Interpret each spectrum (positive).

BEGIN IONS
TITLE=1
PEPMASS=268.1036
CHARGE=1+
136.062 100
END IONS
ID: Likely formula C10H13N5O4 ([M+H]+, ion C10H14N5O4+). Confidence 0.71. Observed at 226 s. Energy setting: 35.
Ranked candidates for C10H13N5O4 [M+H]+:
- 0.19 Adenosine, Nc1ncnc2c1ncn2C1OC(CO)C(O)C1O
- 0.04 2-(hydroxymethyl)-5-(2-imino-1H-purin-9-yl)oxolane-3,4-diol, N=c1nc2c(c[nH]1)ncn2C1OC(CO)C(O)C1O
- 0.77 other
Assigned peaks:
- 136.062 C5H6N5+

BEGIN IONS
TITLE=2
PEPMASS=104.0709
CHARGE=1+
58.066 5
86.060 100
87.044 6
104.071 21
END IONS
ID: Tentatively 3-aminoisobutanoic acid, CC(CN)C(=O)O or a related isomer (C4H9NO2, [M+H]+). Confidence 0.69. Observed at 185 s. Energy setting: 35.
Ranked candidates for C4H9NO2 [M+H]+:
- 0.40 3-aminoisobutanoic acid, CC(CN)C(=O)O
- 0.60 other
Assigned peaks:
- 58.066 C3H8N+
- 86.060 C4H8NO+
- 87.044 C4H7O2+
- 104.071 precursor

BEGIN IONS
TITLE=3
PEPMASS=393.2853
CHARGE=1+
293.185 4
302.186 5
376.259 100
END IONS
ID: Tentatively CC(C)(C)C(=O)Nc1cc(NC(=O)C(C)(C)C)cc(NC(=O)C(C)(C)C)c1 or a related isomer (C21H33N3O3, [M+NH4]+). Confidence 0.51. Observed at 168 s. Energy setting: 35.
Ranked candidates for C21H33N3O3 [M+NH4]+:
- 0.38 CC(C)(C)C(=O)Nc1cc(NC(=O)C(C)(C)C)cc(NC(=O)C(C)(C)C)c1
- 0.05 N-[3,5-bis(2-methylbutanoylamino)phenyl]-2-methylbutanamide, CCC(C)C(=O)Nc1cc(NC(=O)C(C)CC)cc(NC(=O)C(C)CC)c1
- 0.57 other
Assigned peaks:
- 293.185 C16H25N2O3+
- 376.259 C21H34N3O3+

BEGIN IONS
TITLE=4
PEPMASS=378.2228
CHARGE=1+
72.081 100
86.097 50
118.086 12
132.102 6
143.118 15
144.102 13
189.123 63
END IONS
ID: Tentative formulas, best first: C16H32N3O7+, score 0.55. If right, neutral C16H31N3O7, [M+H]+. If C16H32N3O7+: main product ions: 189.123 C8H17N2O3+, 144.102 C7H14NO2+, 143.118 C7H15N2O+, 132.102 C6H14NO2+, 118.086 C5H12NO2+, 86.097 C5H12N+, 72.081 C4H10N+. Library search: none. Observed at 200 s. Energy setting: 35.

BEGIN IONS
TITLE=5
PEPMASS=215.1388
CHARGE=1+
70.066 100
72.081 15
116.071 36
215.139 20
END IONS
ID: Likely formula C10H18N2O3 ([M+H]+, ion C10H19N2O3+). Confidence 0.99. Observed at 170 s. Energy setting: 35.
Ranked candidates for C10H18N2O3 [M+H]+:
- 0.11 H-Pro-Val-OH, CC(C)C(NC(=O)C1CCCN1)C(=O)O
- 0.89 other
Assigned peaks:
- 70.066 C4H8N+
- 72.081 C4H10N+
- 116.071 C5H10NO2+
- 215.139 precursor

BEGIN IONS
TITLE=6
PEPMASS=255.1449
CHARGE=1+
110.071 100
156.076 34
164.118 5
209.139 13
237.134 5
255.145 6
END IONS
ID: [M+H]+ of C11H18N4O3; probably histidyl-dl-valine, CC(C)C(NC(=O)C(N)Cc1cnc[nH]1)C(=O)O or a near isomer. Class: Carboxylic acids and derivatives. Confidence 0.77. Observed at 223 s. Energy setting: 35.
Ranked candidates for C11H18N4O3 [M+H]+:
- 0.13 histidyl-dl-valine, CC(C)C(NC(=O)C(N)Cc1cnc[nH]1)C(=O)O
- 0.04 valylhistidine, CC(C)C(N)C(=O)NC(Cc1cnc[nH]1)C(=O)O
- 0.83 other
Assigned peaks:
- 110.071 C5H8N3+
- 156.076 C6H10N3O2+
- 164.118 C9H14N3+
- 209.139 C10H17N4O+
- 237.134 C11H17N4O2+
- 255.145 precursor

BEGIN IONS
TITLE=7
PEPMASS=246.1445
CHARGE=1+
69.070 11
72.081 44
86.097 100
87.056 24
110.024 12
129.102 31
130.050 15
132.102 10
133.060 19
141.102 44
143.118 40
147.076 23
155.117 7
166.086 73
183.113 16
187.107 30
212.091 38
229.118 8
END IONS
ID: Tentatively Asn-Leu, CC(C)CC(NC(=O)C(N)CC(N)=O)C(=O)O or a related isomer (C10H19N3O4, [M+H]+). Class: Carboxylic acids and derivatives. Confidence 0.51. Observed at 205 s. Energy setting: 35.
Ranked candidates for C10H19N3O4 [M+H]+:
- 0.40 Asn-Leu, CC(C)CC(NC(=O)C(N)CC(N)=O)C(=O)O
- 0.05 Asparaginyl-Isoleucine, CCC(C)C(NC(=O)C(N)CC(N)=O)C(=O)O
- 0.55 other
Assigned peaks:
- 69.070 C5H9+
- 72.081 C4H10N+
- 86.097 C5H12N+
- 87.056 C3H7N2O+
- 110.024 C5H4NO2+
- 129.102 C6H13N2O+
- 130.050 C5H8NO3+
- 132.102 C6H14NO2+
- 133.060 C4H9N2O3+
- 141.102 C7H13N2O+
- 143.118 C7H15N2O+
- 147.076 C5H11N2O3+
- 155.117 C8H15N2O+
- 166.086 C9H12NO2+
- 183.113 C9H15N2O2+
- 187.107 C8H15N2O3+
- 229.118 C10H17N2O4+

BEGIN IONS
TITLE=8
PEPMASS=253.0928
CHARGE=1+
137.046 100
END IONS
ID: Composition C10H13N4O4+; not identified further. A better scan would help confirm this. Confidence 0.90. Observed at 196 s. Energy setting: 35.
Ranked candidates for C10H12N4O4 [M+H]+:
- 0.31 Deoxyinosine, O=c1[nH]cnc2c1ncn2C1CC(O)C(CO)O1
- 0.69 other
Assigned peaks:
- 137.046 C5H5N4O+

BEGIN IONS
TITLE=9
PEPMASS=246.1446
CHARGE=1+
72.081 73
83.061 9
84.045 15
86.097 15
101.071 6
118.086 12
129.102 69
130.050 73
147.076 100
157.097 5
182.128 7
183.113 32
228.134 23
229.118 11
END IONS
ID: Tentatively H-Val-Gln-OH, CC(C)C(N)C(=O)NC(CCC(N)=O)C(=O)O or a related isomer (C10H19N3O4, [M+H]+). Confidence 0.52. Observed at 255 s. Energy setting: 35.
Ranked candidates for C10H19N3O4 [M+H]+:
- 0.52 H-Val-Gln-OH, CC(C)C(N)C(=O)NC(CCC(N)=O)C(=O)O
- 0.48 other
Assigned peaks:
- 72.081 C4H10N+
- 83.061 C4H7N2+
- 84.045 C4H6NO+
- 86.097 C5H12N+
- 101.071 C4H9N2O+
- 118.086 C5H12NO2+
- 129.102 C6H13N2O+
- 130.050 C5H8NO3+
- 147.076 C5H11N2O3+
- 157.097 C7H13N2O2+
- 182.128 C9H16N3O+
- 183.113 C9H15N2O2+
- 228.134 C10H18N3O3+
- 229.118 C10H17N2O4+

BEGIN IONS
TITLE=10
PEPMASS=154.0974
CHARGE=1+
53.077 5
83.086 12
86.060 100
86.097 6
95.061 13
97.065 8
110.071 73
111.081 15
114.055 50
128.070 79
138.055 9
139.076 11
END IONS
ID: Ion formula probably C7H12N3O+. Confidence 0.82. The spectrum may be mixed. Observed at 199 s. Energy setting: 35.
Assigned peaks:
- 83.086 C6H11+
- 86.060 C4H8NO+
- 86.097 C5H12N+
- 95.061 C5H7N2+
- 97.065 C6H9O+
- 110.071 C5H8N3+

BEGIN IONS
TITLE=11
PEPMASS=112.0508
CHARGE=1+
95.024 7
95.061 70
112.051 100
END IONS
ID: Composition C4H6N3O+; not identified further. Observed at 234 s. Energy setting: 35.

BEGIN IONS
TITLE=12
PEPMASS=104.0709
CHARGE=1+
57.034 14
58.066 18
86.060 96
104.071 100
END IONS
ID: Tentatively 3-aminoisobutanoic acid, CC(CN)C(=O)O or a related isomer (C4H9NO2, [M+H]+). Confidence 0.70. Observed at 240 s. Energy setting: 35.
Ranked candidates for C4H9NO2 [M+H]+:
- 0.40 3-aminoisobutanoic acid, CC(CN)C(=O)O
- 0.60 other
Assigned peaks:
- 57.034 C3H5O+
- 58.066 C3H8N+
- 86.060 C4H8NO+
- 104.071 precursor

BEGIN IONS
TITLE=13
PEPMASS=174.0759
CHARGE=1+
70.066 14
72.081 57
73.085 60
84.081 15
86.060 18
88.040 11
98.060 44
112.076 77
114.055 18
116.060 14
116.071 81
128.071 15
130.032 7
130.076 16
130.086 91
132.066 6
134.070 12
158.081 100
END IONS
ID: Composition C7H12NO4+; not identified further. Possibly formed in the source. Confidence 0.99. Observed at 252 s. Energy setting: 35.
Assigned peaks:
- 70.066 C4H8N+
- 72.081 C4H10N+
- 84.081 C5H10N+
- 86.060 C4H8NO+
- 88.040 C3H6NO2+
- 98.060 C5H8NO+
- 112.076 C6H10NO+
- 114.055 C5H8NO2+
- 116.071 C5H10NO2+
- 128.071 C6H10NO2+
- 130.086 C6H12NO2+
- 132.066 C5H10NO3+

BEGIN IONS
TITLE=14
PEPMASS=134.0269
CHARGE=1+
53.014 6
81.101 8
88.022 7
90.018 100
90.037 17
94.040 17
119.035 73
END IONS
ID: Ion formula probably C4H8NO2S+. Some main peaks are unassigned, so the spectrum may be mixed. Observed at 214 s. Energy setting: 35.

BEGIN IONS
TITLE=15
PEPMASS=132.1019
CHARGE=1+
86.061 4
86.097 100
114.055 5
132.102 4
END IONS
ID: Likely formula C6H13NO2 ([M+H]+, ion C6H14NO2+). Confidence 0.78. Observed at 252 s. Energy setting: 35.
Ranked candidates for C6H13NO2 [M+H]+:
- 0.12 Leucine, CC(C)CC(N)C(=O)O
- 0.04 Isoleucine, CCC(C)C(N)C(=O)O
- 0.84 other
Assigned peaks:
- 86.061 C4H8NO+
- 86.097 C5H12N+
- 132.102 precursor

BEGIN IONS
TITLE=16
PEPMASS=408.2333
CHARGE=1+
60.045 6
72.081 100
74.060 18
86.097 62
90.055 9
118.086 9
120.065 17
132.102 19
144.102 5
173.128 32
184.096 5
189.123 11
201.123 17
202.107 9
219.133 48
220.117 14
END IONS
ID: Small ions: 120.065 C4H10NO3+, 118.086 C5H12NO2+, 90.055 C3H8NO2+, 86.097 C5H12N+, 74.060 C3H8NO+, 72.081 C4H10N+, 60.045 C2H6NO+. Often a marker: 86.097 (leucine or isoleucine immonium); isomers are possible. Tentative formulas, best first: C17H34N3O8+, score 0.08. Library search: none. Observed at 206 s. Energy setting: 35.

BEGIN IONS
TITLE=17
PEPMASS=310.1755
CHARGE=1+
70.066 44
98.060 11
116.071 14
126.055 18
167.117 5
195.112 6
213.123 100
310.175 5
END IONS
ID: Tentatively Pro-Pro-Pro, O=C(O)C1CCCN1C(=O)C1CCCN1C(=O)C1CCCN1 or a related isomer (C15H23N3O4, [M+H]+). Class: Polypeptides. Confidence 0.53. Observed at 203 s. Energy setting: 35.
Ranked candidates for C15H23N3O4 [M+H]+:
- 0.46 Pro-Pro-Pro, O=C(O)C1CCCN1C(=O)C1CCCN1C(=O)C1CCCN1
- 0.54 other
Assigned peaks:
- 70.066 C4H8N+
- 98.060 C5H8NO+
- 116.071 C5H10NO2+
- 126.055 C6H8NO2+
- 167.117 C9H15N2O+
- 195.112 C10H15N2O2+
- 213.123 C10H17N2O3+
- 310.175 precursor

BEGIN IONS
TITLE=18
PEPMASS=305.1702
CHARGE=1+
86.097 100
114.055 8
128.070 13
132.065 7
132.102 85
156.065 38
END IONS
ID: Tentative formulas, best first: C13H25N2O6+, score 0.86. If right, neutral C13H24N2O6, [M+H]+. If C13H25N2O6+: fragments: 156.065 C7H10NO3+, 132.102 C6H14NO2+, 132.065 C5H10NO3+, 128.070 C6H10NO2+, 114.055 C5H8NO2+, 86.097 C5H12N+. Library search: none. Observed at 260 s. Energy setting: 35.

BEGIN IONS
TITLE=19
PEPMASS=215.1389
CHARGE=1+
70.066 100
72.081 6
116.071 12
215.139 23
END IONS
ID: [M+H]+ of C10H18N2O3; probably H-Pro-Val-OH, CC(C)C(NC(=O)C1CCCN1)C(=O)O or a near isomer. Confidence 0.78. Observed at 193 s. Energy setting: 35.
Ranked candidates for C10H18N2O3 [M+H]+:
- 0.78 H-Pro-Val-OH, CC(C)C(NC(=O)C1CCCN1)C(=O)O
- 0.22 other
Assigned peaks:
- 70.066 C4H8N+
- 72.081 C4H10N+
- 116.071 C5H10NO2+
- 215.139 precursor

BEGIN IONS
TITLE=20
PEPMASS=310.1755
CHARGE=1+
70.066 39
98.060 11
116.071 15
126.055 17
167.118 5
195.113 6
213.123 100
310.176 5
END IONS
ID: Tentatively Pro-Pro-Pro, O=C(O)C1CCCN1C(=O)C1CCCN1C(=O)C1CCCN1 or a related isomer (C15H23N3O4, [M+H]+). Confidence 0.53. Observed at 228 s. Energy setting: 35.
Ranked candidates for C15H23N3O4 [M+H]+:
- 0.46 Pro-Pro-Pro, O=C(O)C1CCCN1C(=O)C1CCCN1C(=O)C1CCCN1
- 0.54 other
Assigned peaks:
- 70.066 C4H8N+
- 98.060 C5H8NO+
- 116.071 C5H10NO2+
- 126.055 C6H8NO2+
- 167.118 C9H15N2O+
- 195.113 C10H15N2O2+
- 213.123 C10H17N2O3+
- 310.176 precursor

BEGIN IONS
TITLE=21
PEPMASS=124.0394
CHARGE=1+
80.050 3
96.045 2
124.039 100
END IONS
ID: [M+H]+ of C6H5NO2, probably nicotinic acid, O=C(O)c1cccnc1. Confidence 0.76. Observed at 193 s. Energy setting: 35.
Ranked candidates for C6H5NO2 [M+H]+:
- 0.76 nicotinic acid, O=C(O)c1cccnc1
- 0.10 Isonicotinic acid, O=C(O)c1ccncc1
- 0.14 other
Assigned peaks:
- 80.050 C5H6N+
- 96.045 C5H6NO+
- 124.039 precursor

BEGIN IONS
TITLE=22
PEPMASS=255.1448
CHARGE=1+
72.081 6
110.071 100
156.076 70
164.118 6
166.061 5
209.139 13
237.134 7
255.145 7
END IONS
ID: Tentatively valylhistidine, CC(C)C(N)C(=O)NC(Cc1cnc[nH]1)C(=O)O or a related isomer (C11H18N4O3, [M+H]+). Class: Carboxylic acids and derivatives. Confidence 0.52. Observed at 246 s. Energy setting: 35.
Ranked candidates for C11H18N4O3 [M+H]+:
- 0.42 valylhistidine, CC(C)C(N)C(=O)NC(Cc1cnc[nH]1)C(=O)O
- 0.58 other
Assigned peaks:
- 72.081 C4H10N+
- 110.071 C5H8N3+
- 156.076 C6H10N3O2+
- 164.118 C9H14N3+
- 166.061 C7H8N3O2+
- 209.139 C10H17N4O+
- 237.134 C11H17N4O2+
- 255.145 precursor

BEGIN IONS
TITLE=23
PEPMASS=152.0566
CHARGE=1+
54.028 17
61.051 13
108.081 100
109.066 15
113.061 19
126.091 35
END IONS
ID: No confident formula. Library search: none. Observed at 243 s. Energy setting: 35.

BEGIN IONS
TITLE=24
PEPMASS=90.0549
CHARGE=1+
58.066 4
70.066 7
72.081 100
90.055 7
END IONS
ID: Composition C3H8NO2+; not identified further. Some main peaks are unassigned, so the spectrum may be mixed. The spectrum may be mixed. Observed at 231 s. Energy setting: 35.

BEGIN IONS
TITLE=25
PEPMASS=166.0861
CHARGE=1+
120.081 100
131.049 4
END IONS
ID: [M+H]+ of C9H11NO2; probably Phenylalanine, NC(Cc1ccccc1)C(=O)O or a near isomer. Confidence 0.74. Observed at 217 s. Energy setting: 35.
Ranked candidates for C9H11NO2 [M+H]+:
- 0.47 Phenylalanine, NC(Cc1ccccc1)C(=O)O
- 0.53 other
Assigned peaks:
- 120.081 C8H10N+
- 131.049 C9H7O+

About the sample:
Species: Saccharomyces cerevisiae
MS platform: Thermo Q Exactive Orbitrap
Material: yeast cells
Medium: yeast Synthetic Complete Medium
Genotype: wild type
Extract: 80% methanol
Study: A pathogenic role for histone H3 copper reductase activity in a yeast model of Friedreich’s Ataxia
